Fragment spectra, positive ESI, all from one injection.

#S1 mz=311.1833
311.1833:100[C15H28NaO5+ (precursor)] 293.1726:15[C15H26NaO4+] 263.1621:10[C14H24NaO3+] 294.1762:2 135.1170:2[C10H15+] 81.0701:1[C6H9+] 264.1652:1 93.0701:1[C7H9+] 177.1275:1[C12H17O+] 195.1382:1[C12H19O2+]
Annotation: Ion C15H28NaO5+, likely [M+Na]+ of C15H28O5; structure open. RT 2.4 min.

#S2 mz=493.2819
265.0862:100[C17H13O3+] 155.1181:95[C8H15N2O+] 493.2815:70[C28H37N4O4+ (precursor)] 251.0705:53[C16H11O3+] 98.0965:53[C6H12N+] 119.0493:36[C8H7O+] 112.1122:34[C7H14N+] 100.0758:31[C5H10NO+] 229.2026:29[C11H25N4O+] 84.0810:25[C5H10N+]
Annotation: Tentatively O=C1C2c3cc(ccc3OC2c2ccc(O)cc2)C2CC(O)=NCCCN1CCCCNCCCN2 or a related isomer (C28H36N4O4, [M+H]+). RT 2.4 min.
Possible structures for C28H36N4O4 [M+H]+ (probability): O=C1C2c3cc(ccc3OC2c2ccc(O)cc2)C2CC(O)=NCCCN1CCCCNCCCN2 0.35 | O=C1CC2NCCCNCCCCN(CCCN1)C(=O)C=Cc1ccc(O)c(c1)Oc1ccc2cc1 0.12 | O=C1CC2NCCCNCCCCN(CCCN1)C(=O)C1c3c(cccc32)OC1c1ccc(O)cc1 0.11 | O=C1CC2NCCCCNCCCN(CCCN1)C(=O)C1c3cc2ccc3OC1c1ccc(O)cc1 0.06 | not listed 0.36

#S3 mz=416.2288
166.0865:100[C9H12NO2+] 381.1915:86[C20H29O7+] 86.0966:74 182.0815:73[C9H12NO3+] 317.1752:59[C19H25O4+] 72.0811:55 363.1806:55[C20H27O6+] 345.1702:53[C20H25O5+] 107.0493:47[C7H7O+] 165.0549:47[C9H9O3+]
Annotation: Ion formula probably C20H34NO8+. RT 2.4 min.

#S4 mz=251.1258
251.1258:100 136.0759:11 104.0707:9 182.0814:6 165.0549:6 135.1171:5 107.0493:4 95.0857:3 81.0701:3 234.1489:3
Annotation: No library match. Formula: undetermined. Small ions: 135.1171 C10H15+, 104.0707 C4H10NO2+, 95.0857 C7H11+, 81.0701 C6H9+. RT 2.4 min.

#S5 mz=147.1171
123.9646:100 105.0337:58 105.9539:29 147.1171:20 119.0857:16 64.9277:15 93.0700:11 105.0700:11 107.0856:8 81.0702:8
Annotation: The ion is C11H15+. A better scan would help confirm this. Much of the strong signal is not assigned to this ion. RT 2.4 min.

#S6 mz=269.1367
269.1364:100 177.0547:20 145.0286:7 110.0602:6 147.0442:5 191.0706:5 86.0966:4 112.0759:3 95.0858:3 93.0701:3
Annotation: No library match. Formula: undetermined. Small ions: 112.0759 C6H10NO+, 110.0602 C6H8NO+, 95.0858 C7H11+, 93.0701 C7H9+, 86.0966 C5H12N+. Possible markers: 86.0966 (leucine or isoleucine immonium). RT 2.4 min.

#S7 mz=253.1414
253.1414:100[C12H22NaO4+ (precursor)] 236.0379:13 135.1170:7[C10H15+] 133.1012:3[C10H13+] 235.1334:3 119.0857:2[C9H11+] 93.0699:2[C7H9+] 189.1275:2 81.0701:2[C6H9+] 95.0856:2[C7H11+]
Annotation: Ion formula probably C12H22NaO4+. RT 2.5 min.
Possible structures for C12H22O4 [M+Na]+ (probability): Dodecanedioic acid, O=C(O)CCCCCCCCCCC(=O)O 0.11 | not listed 0.89

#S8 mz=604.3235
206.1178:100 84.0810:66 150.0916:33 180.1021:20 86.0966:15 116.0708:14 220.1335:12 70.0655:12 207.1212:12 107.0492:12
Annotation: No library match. Formula candidates: C31H46N3O9+ (100% of fragment height). Small ions: 150.0916 C9H12NO+, 116.0708 C5H10NO2+, 107.0492 C7H7O+, 86.0966 C5H12N+, 84.0810 C5H10N+, 70.0655 C4H8N+. Possible markers: 86.0966 (leucine or isoleucine immonium), 84.0810 (lysine or pipecolate immonium). RT 2.5 min.

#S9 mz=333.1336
149.0600:100[C9H9O2+] 297.1125:19[C18H17O4+] 150.0633:14 123.0442:12[C7H7O2+] 279.1019:10[C18H15O3+] 187.0755:10[C12H11O2+] 173.1286:7 105.0336:6[C7H5O+] 205.0862:5[C12H13O3+] 145.0650:5[C10H9O+]
Annotation: Ion formula probably C18H21O6+. RT 2.5 min.

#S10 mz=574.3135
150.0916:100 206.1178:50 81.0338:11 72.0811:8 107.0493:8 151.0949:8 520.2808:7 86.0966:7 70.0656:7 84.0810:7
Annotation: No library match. Formula candidates: C30H44N3O8+ (100% of fragment height). Small ions: 150.0916 C9H12NO+, 107.0493 C7H7O+, 86.0966 C5H12N+, 84.0810 C5H10N+, 81.0338 C5H5O+, 72.0811 C4H10N+, 70.0656 C4H8N+. RT 2.5 min.

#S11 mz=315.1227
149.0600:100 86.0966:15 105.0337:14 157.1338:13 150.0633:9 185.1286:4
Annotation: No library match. Formula: undetermined. Small ions: 157.1338 C8H17N2O+, 86.0966 C5H12N+. RT 2.5 min.

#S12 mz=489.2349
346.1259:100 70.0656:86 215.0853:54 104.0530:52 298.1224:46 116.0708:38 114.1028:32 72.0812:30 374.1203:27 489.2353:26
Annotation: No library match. Formula: undetermined. Small ions: 116.0708 C5H10NO2+, 114.1028 C5H12N3+, 72.0812 C4H10N+, 70.0656 C4H8N+. Possible markers: 70.0656 (proline immonium). RT 2.5 min.

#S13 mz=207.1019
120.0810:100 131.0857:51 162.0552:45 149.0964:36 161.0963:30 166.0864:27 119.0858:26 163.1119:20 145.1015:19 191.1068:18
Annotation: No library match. Formula: undetermined. Mass differences fit CO2 to 163.1119, CH2O2 to 161.0963. Small ions: 163.1119 C11H15O+, 149.0964 C10H13O+, 145.1015 C11H13+, 131.0857 C10H11+, 119.0858 C9H11+. RT 2.6 min.

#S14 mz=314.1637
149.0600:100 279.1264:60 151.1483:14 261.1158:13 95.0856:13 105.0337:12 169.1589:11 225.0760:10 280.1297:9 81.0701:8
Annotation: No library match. Formula candidates: C12H28NO6S+ (82% of fragment height). Mass differences fit H2O + NH3 to 279.1264. Small ions: 169.1589 C11H21O+, 151.1483 C11H19+, 95.0856 C7H11+, 81.0701 C6H9+. RT 2.6 min.

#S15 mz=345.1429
86.0966:100[C5H12N+] 345.1427:70[C16H22N2NaO5+ (precursor)] 185.1651:59 72.0812:57[C4H10N+] 216.1751:37 126.0221:32 311.0919:25 84.0810:25[C5H10N+] 213.1599:24 163.0755:21[C10H11O2+]
Annotation: Ion formula probably C16H22N2NaO5+. This ion alone may not settle the call. RT 2.6 min.

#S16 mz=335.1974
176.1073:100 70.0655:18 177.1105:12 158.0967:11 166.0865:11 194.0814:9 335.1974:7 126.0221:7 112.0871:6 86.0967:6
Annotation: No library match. Formula: undetermined. Small ions: 166.0865 C9H12NO2+, 158.0967 C11H12N+, 112.0871 C5H10N3+, 86.0967 C5H12N+, 70.0655 C4H8N+. Possible markers: 70.0655 (proline immonium). RT 2.6 min.

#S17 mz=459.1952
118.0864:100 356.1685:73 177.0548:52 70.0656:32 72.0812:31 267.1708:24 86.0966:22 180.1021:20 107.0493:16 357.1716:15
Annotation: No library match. Formula: undetermined. Small ions: 118.0864 C5H12NO2+, 107.0493 C7H7O+, 86.0966 C5H12N+, 72.0812 C4H10N+, 70.0656 C4H8N+. Possible markers: 86.0966 (leucine or isoleucine immonium), 70.0656 (proline immonium). RT 2.6 min.

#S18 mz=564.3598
89.0599:100[C4H9O2+] 133.0862:46[C6H13O3+] 86.0966:23 149.0599:20[C9H9O2+] 70.0655:19 251.1796:13[C19H23+] 116.0709:13 72.0811:12 206.1178:11[C12H16NO2+] 126.0222:11
Annotation: Ion formula probably C24H54NO13+. RT 2.6 min.

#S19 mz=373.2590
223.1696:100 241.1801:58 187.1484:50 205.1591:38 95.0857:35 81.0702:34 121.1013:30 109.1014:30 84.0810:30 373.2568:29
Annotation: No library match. Formula: undetermined. Small ions: 109.1014 C8H13+, 95.0857 C7H11+, 84.0810 C5H10N+, 81.0702 C6H9+. Possible markers: 84.0810 (lysine or pipecolate immonium). RT 2.6 min.

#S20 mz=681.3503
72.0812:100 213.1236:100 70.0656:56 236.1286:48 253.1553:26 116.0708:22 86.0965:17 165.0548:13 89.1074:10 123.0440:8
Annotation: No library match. Formula: undetermined. Small ions: 123.0440 C7H7O2+, 116.0708 C5H10NO2+, 89.1074 C4H13N2+, 86.0965 C5H12N+, 72.0812 C4H10N+, 70.0656 C4H8N+. Possible markers: 86.0965 (leucine or isoleucine immonium), 70.0656 (proline immonium). RT 2.6 min.

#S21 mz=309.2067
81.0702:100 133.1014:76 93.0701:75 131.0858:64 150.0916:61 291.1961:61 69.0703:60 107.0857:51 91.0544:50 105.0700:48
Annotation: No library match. Formula: undetermined. Mass differences fit H2O to 291.1961. Small ions: 133.1014 C10H13+, 131.0858 C10H11+, 107.0857 C8H11+, 105.0700 C8H9+, 93.0701 C7H9+, 91.0544 C7H7+, 81.0702 C6H9+, 69.0703 C5H9+. Possible markers: 91.0544 (benzyl or tropylium). RT 2.6 min.

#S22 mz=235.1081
235.1081:100[C12H15N2O3+ (precursor)] 217.0975:62[C12H13N2O2+] 191.0817:44[C10H11N2O2+] 189.1024:10[C11H13N2O+] 147.0919:9[C9H11N2+] 218.1012:8 192.0852:4 161.1076:3[C10H13N2+]
Annotation: [M+H]+ of C12H14N2O3; best candidate, uncertain: 4-(2-hydroxyethyl)-6,7-dimethyl-1H-quinoxaline-2,3-dione, Cc1cc2[nH]c(=O)c(=O)n(CCO)c2cc1C. RT 2.6 min.
Possible structures for C12H14N2O3 [M+H]+ (probability): 4-(2-hydroxyethyl)-6,7-dimethyl-1H-quinoxaline-2,3-dione, Cc1cc2[nH]c(=O)c(=O)n(CCO)c2cc1C 0.54 | not listed 0.46

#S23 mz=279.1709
180.1021:100[C10H14NO2+] 72.0812:86[C4H10N+] 120.0810:66[C8H10N+] 233.1289:34[C13H17N2O2+] 162.0553:19[C9H8NO2+] 149.0236:15[C8H5O3+] 235.1079:12[C12H15N2O3+] 181.1055:10 115.0755:9[C6H11O2+] 55.0548:8[C4H7+]
Annotation: Tentatively COC(=O)C(Cc1ccccc1)NC(=O)C(N)C(C)C or a related isomer (C15H22N2O3, [M+H]+). RT 2.7 min.
Possible structures for C15H22N2O3 [M+H]+ (probability): COC(=O)C(Cc1ccccc1)NC(=O)C(N)C(C)C 0.54 | methyl 2-(2-aminopentanoylamino)-3-phenylpropanoate, CCCC(N)C(=O)NC(Cc1ccccc1)C(=O)OC 0.08 | not listed 0.38

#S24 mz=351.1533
160.0430:100 238.0690:68[C9H13NNaO5+] 120.0810:41[C8H10N+] 351.1533:41[C15H24N2NaO6+ (precursor)] 191.1181:26[C11H15N2O+] 162.0552:20[C9H8NO2+] 105.0701:17[C8H9+] 81.0702:17[C6H9+] 161.0465:16 109.1014:16[C8H13+]
Annotation: Ion C15H24N2NaO6+, likely [M+Na]+ of C15H24N2O6; structure open. This ion alone may not settle the call. RT 2.7 min.

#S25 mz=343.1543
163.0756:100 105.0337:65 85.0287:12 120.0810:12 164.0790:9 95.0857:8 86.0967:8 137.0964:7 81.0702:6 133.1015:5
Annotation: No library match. Formula: undetermined. Small ions: 137.0964 C9H13O+, 133.1015 C10H13+, 120.0810 C8H10N+, 95.0857 C7H11+, 86.0967 C5H12N+, 85.0287 C4H5O2+, 81.0702 C6H9+. RT 2.7 min.

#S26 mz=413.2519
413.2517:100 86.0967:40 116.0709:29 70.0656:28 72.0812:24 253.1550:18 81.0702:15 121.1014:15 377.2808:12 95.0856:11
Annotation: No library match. Formula: undetermined. Small ions: 116.0709 C5H10NO2+, 95.0856 C7H11+, 86.0967 C5H12N+, 81.0702 C6H9+, 72.0812 C4H10N+, 70.0656 C4H8N+. Possible markers: 86.0967 (leucine or isoleucine immonium), 70.0656 (proline immonium). RT 2.7 min.

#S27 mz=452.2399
146.0815:100[C6H12NO3+] 100.0759:45[C5H10NO+] 259.1657:43[C12H23N2O4+] 86.0967:27[C5H12N+] 287.1606:8[C13H23N2O5+] 147.0849:6 260.1693:6 156.0658:6[C7H10NO3+] 241.1551:4[C12H21N2O3+]
Annotation: Ion C22H34N3O7+, likely [M+H]+ of C22H33N3O7; structure open. RT 2.7 min.

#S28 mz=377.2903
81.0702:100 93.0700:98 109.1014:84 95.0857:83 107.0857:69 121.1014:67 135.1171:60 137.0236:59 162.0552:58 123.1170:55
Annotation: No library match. Formula: undetermined. Small ions: 135.1171 C10H15+, 123.1170 C9H15+, 109.1014 C8H13+, 107.0857 C8H11+, 95.0857 C7H11+, 93.0700 C7H9+, 81.0702 C6H9+. RT 2.7 min.

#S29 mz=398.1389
70.0656:100[C4H8N+] 86.0966:91[C5H12N+] 116.0708:52[C5H10NO2+] 72.0812:45[C4H10N+] 143.1182:32[C7H15N2O+] 86.0603:32[C4H8NO+] 159.0919:30[C10H11N2+] 115.0868:29[C5H11N2O+] 171.1126:23[C8H15N2O2+] 301.1556:19[C17H21N2O3+]
Annotation: Ion formula probably C17H24N3O6S+. RT 2.7 min.

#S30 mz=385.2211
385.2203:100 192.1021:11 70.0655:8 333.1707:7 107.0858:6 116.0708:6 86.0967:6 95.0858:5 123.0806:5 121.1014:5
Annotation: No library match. Formula: undetermined. Small ions: 123.0806 C8H11O+, 116.0708 C5H10NO2+, 107.0858 C8H11+, 95.0858 C7H11+, 86.0967 C5H12N+, 70.0655 C4H8N+. Possible markers: 86.0967 (leucine or isoleucine immonium), 70.0655 (proline immonium). RT 2.7 min.

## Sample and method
Source: Mus musculus
Mass spectrometer: Q Exactive
Method: C18 positive mode DDA Q Exactive
Material: feces
Data set: Maternal Infant Mouse Antibiotics
Keywords: antibiotics, milk
